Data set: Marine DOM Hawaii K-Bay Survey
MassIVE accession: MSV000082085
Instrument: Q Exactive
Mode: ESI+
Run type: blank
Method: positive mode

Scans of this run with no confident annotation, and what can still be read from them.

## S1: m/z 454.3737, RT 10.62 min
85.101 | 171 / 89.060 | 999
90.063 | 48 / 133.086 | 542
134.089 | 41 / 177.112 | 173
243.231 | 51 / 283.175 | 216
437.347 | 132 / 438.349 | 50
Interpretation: [M+NH4]+ of C23H48O7; a weak lead is CCCCCCCCCCCOCCOCCOCCOCCOCCOCCO or something close to it. Class: Organooxygen compounds. Estimated probability 0.66.
Structure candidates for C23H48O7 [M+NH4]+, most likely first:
  CCCCCCCCCCCOCCOCCOCCOCCOCCOCCO: 0.66
  none of these: 0.34
Peaks:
  437.347 = C23H49O7+ (loss of NH3)
  283.175 = C12H27O7+
  243.231 = C15H31O2+
  177.112 = C8H17O4+
  133.086 = C6H13O3+
  89.060 = C4H9O2+
  85.101 = C6H13+

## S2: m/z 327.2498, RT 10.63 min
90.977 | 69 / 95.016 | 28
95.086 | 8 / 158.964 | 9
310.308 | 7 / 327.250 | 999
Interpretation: Ion formula C17H36NaO4+; adduct and structure open. This ion alone may not settle the call.

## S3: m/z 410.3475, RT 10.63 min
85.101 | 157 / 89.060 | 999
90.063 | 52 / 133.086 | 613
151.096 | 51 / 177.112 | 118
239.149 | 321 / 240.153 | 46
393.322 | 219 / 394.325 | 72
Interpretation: [M+NH4]+ of C21H44O6; a weak lead is 2-[2-[2-[2-(2-undecoxyethoxy)ethoxy]ethoxy]ethoxy]ethanol, CCCCCCCCCCCOCCOCCOCCOCCOCCO or something close to it. Class: Organooxygen compounds. Estimated probability 0.66.
Structure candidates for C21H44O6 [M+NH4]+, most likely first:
  2-[2-[2-[2-(2-undecoxyethoxy)ethoxy]ethoxy]ethoxy]ethanol, CCCCCCCCCCCOCCOCCOCCOCCOCCO: 0.66
  CC(C)CCCCCCCCOCCOCCOCCOCCOCCO: 0.05
  none of these: 0.29
Peaks:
  393.322 = C21H45O6+ (loss of NH3)
  239.149 = C10H23O6+
  151.096 = C6H15O4+
  85.101 = C6H13+

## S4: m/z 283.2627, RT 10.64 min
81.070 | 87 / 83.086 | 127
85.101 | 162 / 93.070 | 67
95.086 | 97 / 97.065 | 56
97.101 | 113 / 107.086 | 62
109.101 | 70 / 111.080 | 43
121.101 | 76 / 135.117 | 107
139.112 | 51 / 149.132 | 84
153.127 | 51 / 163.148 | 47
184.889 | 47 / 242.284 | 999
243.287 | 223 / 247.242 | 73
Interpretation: Ion C18H35O2+, likely [M+H]+ of C18H34O2; structure open.

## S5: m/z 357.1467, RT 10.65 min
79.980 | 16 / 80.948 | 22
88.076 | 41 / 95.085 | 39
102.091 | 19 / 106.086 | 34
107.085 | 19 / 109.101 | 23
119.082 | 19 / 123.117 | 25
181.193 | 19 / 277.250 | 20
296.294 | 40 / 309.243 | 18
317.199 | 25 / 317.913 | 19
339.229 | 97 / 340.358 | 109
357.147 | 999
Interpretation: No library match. Formula: undetermined. Low-mass fragments fit 123.117 C9H15+, 119.082 C4H11N2O2+, 109.101 C8H13+, 107.085 C8H11+, 106.086 C4H12NO2+, 102.091 C5H12NO+, 95.085 C7H11+, 88.076 C4H10NO+.

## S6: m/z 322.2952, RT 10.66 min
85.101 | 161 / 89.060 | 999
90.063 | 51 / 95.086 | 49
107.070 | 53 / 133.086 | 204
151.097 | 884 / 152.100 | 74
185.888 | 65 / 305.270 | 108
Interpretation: [M+NH4]+ of C17H36O4; a weak lead is 2-[2-(2-undecoxyethoxy)ethoxy]ethanol, CCCCCCCCCCCOCCOCCOCCO or something close to it. Class: Organooxygen compounds. Estimated probability 0.68.
Structure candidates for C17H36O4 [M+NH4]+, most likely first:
  2-[2-(2-undecoxyethoxy)ethoxy]ethanol, CCCCCCCCCCCOCCOCCOCCO: 0.68
  2-[2-[2-(9-methyldecoxy)ethoxy]ethoxy]ethanol, CC(C)CCCCCCCCOCCOCCOCCO: 0.07
  none of these: 0.25
Peaks:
  151.097 = C6H15O4+
  107.070 = C4H11O3+
  95.086 = C7H11+
  85.101 = C6H13+

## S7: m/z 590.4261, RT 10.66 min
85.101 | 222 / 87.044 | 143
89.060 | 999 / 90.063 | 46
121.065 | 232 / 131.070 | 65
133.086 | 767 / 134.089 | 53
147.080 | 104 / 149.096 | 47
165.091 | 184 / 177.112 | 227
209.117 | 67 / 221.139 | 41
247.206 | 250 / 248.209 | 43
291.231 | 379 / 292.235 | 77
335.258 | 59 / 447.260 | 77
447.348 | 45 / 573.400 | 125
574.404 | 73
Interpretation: [M+NH4]+ of C31H56O9; a weak lead is CCCCCCCCCc1ccc(OCCOCCOCCOCCOCCOCCOCCOCCO)cc1 or something close to it. Class: Phenol ethers. Estimated probability 0.52.
Structure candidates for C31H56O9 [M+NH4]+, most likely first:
  CCCCCCCCCc1ccc(OCCOCCOCCOCCOCCOCCOCCOCCO)cc1: 0.30
  CCCCCCC(C)(C)c1ccc(OCCOCCOCCOCCOCCOCCOCCOCCO)cc1: 0.20
  none of these: 0.50
Peaks:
  573.400 = C31H57O9+ (loss of NH3)
  447.348 = C28H47O4+
  447.260 = C22H39O9+
  291.231 = C19H31O2+
  247.206 = C17H27O+
  209.117 = C12H17O3+
  165.091 = C10H13O2+
  149.096 = C10H13O+
  147.080 = C10H11O+
  131.070 = C6H11O3+
  121.065 = C8H9O+
  87.044 = C4H7O2+
  85.101 = C6H13+

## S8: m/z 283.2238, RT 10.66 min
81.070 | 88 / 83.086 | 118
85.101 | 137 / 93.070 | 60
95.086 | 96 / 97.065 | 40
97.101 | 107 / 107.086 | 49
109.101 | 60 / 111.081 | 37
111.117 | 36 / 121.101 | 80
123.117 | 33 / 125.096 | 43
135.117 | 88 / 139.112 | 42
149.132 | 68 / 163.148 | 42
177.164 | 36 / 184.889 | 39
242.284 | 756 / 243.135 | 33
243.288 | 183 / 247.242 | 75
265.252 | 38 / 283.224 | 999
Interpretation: Best ion formula, uncertain: C15H32NaO3+. This ion alone may not settle the call.

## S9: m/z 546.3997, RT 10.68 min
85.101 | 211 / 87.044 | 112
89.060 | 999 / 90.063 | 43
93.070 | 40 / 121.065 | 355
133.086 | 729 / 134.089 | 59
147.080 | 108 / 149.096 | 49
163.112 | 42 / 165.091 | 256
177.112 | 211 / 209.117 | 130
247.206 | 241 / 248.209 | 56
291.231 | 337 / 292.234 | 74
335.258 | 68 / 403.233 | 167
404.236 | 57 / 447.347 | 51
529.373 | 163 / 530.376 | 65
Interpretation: [M+NH4]+ of C29H52O8; a weak lead is CCCCCCCCCc1ccc(OCCOCCOCCOCCOCCOCCOCCO)cc1 or something close to it. Class: Benzene and substituted derivatives. Estimated probability 0.52.
Structure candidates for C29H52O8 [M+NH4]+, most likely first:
  CCCCCCCCCc1ccc(OCCOCCOCCOCCOCCOCCOCCO)cc1: 0.22
  CCCCCCC(C)(C)c1ccc(OCCOCCOCCOCCOCCOCCOCCO)cc1: 0.18
  none of these: 0.60
Peaks:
  529.373 = C29H53O8+ (loss of NH3)
  447.347 = C28H47O4+ (loss of CH9NO4)
  403.233 = C20H35O8+
  291.231 = C19H31O2+
  247.206 = C17H27O+
  209.117 = C12H17O3+
  165.091 = C10H13O2+
  163.112 = C11H15O+
  149.096 = C10H13O+
  147.080 = C10H11O+
  121.065 = C8H9O+
  93.070 = C7H9+
  87.044 = C4H7O2+
  85.101 = C6H13+

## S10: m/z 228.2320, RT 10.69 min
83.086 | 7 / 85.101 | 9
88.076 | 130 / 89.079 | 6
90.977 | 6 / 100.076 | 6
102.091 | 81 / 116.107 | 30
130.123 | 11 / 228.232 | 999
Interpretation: Likely Tetradecanamide, CCCCCCCCCCCCCC(N)=O or a close isomer (C14H29NO, [M+H]+). Class: Fatty Acyls. Estimated probability 0.81.
Structure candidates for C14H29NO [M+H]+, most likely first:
  Tetradecanamide, CCCCCCCCCCCCCC(N)=O: 0.81
  none of these: 0.19
Peaks:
  228.232 = C14H30NO+ precursor
  130.123 = C7H16NO+ (loss of C7H14)
  116.107 = C6H14NO+
  102.091 = C5H12NO+
  100.076 = C5H10NO+
  88.076 = C4H10NO+
  85.101 = C6H13+
  83.086 = C6H11+

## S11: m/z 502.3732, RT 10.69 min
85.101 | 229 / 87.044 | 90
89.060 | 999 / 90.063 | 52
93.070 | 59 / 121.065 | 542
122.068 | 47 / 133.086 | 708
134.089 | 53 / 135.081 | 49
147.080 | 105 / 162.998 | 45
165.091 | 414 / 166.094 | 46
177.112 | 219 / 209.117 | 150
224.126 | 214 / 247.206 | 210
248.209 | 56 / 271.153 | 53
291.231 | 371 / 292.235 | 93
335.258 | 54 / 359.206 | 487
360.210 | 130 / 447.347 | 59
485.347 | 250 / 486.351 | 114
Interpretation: [M+NH4]+ of C27H48O7; a weak lead is CCCCCCCCCc1ccc(OCCOCCOCCOCCOCCOCCO)cc1 or something close to it. Class: Benzene and substituted derivatives. Estimated probability 0.51.
Structure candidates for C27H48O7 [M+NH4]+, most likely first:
  CCCCCCC(C)(C)c1ccc(OCCOCCOCCOCCOCCOCCO)cc1: 0.21
  CCCCCCCCCc1ccc(OCCOCCOCCOCCOCCOCCO)cc1: 0.14
  none of these: 0.65
Peaks:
  485.347 = C27H49O7+ (loss of NH3)
  359.206 = C18H31O7+
  271.153 = C14H23O5+
  247.206 = C17H27O+
  209.117 = C12H17O3+
  165.091 = C10H13O2+
  147.080 = C10H11O+
  135.081 = C9H11O+
  121.065 = C8H9O+
  93.070 = C7H9+
  87.044 = C4H7O2+
  85.101 = C6H13+

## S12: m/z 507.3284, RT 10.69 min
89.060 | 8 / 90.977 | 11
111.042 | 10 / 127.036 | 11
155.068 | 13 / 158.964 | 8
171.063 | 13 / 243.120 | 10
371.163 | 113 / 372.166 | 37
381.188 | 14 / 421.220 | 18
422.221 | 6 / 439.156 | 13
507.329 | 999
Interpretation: Ion C27H48NaO7+, likely [M+Na]+ of C27H48O7; structure open.

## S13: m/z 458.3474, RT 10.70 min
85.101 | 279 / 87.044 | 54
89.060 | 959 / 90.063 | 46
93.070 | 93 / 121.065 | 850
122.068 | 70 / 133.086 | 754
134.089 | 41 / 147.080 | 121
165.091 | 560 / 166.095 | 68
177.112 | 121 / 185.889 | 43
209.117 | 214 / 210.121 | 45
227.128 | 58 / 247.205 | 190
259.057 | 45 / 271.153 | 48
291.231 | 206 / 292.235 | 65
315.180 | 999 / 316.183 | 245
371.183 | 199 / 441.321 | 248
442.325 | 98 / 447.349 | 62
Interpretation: [M+NH4]+ of C25H44O6; a weak lead is CCCCCCCCCc1ccc(OCCOCCOCCOCCOCCO)cc1 or something close to it. Class: Benzene and substituted derivatives. Estimated probability 0.51.
Structure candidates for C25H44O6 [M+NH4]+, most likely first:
  CCCCCCC(C)(C)c1ccc(OCCOCCOCCOCCOCCO)cc1: 0.28
  CCCCCCCCCc1ccc(OCCOCCOCCOCCOCCO)cc1: 0.14
  none of these: 0.58
Peaks:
  441.321 = C25H45O6+ (loss of NH3)
  315.180 = C16H27O6+
  271.153 = C14H23O5+
  247.205 = C17H27O+
  227.128 = C12H19O4+
  209.117 = C12H17O3+
  165.091 = C10H13O2+
  147.080 = C10H11O+
  121.065 = C8H9O+
  93.070 = C7H9+
  87.044 = C4H7O2+
  85.101 = C6H13+

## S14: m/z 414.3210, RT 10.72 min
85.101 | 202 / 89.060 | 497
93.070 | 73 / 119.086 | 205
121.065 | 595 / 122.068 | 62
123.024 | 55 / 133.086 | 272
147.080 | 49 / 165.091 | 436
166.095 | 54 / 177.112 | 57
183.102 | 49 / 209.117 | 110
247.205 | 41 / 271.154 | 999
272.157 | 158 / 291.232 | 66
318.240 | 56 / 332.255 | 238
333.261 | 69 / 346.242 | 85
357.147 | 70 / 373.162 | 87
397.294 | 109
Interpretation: Ion C23H44NO5+, likely [M+NH4]+ of C23H40O5; structure open. Estimated probability 0.97.
Structure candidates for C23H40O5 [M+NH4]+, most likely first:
  CCCCCCC(C)(C)c1ccc(OCCOCCOCCOCCO)cc1: 0.30
  none of these: 0.70
Peaks:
  397.294 = C23H41O5+ (loss of NH3)
  271.154 = C14H23O5+
  209.117 = C12H17O3+
  183.102 = C10H15O3+
  165.091 = C10H13O2+
  147.080 = C10H11O+
  121.065 = C8H9O+
  119.086 = C9H11+
  93.070 = C7H9+
  85.101 = C6H13+

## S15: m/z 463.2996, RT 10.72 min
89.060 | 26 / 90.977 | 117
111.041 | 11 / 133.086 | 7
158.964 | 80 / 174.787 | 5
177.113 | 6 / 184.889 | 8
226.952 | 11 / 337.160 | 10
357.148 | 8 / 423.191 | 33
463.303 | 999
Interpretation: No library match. Formula: undetermined. Low-mass fragments fit 133.086 C6H13O3+, 89.060 C4H9O2+. Often a marker: 89.060 (polyethylene glycol unit); isomers are possible.
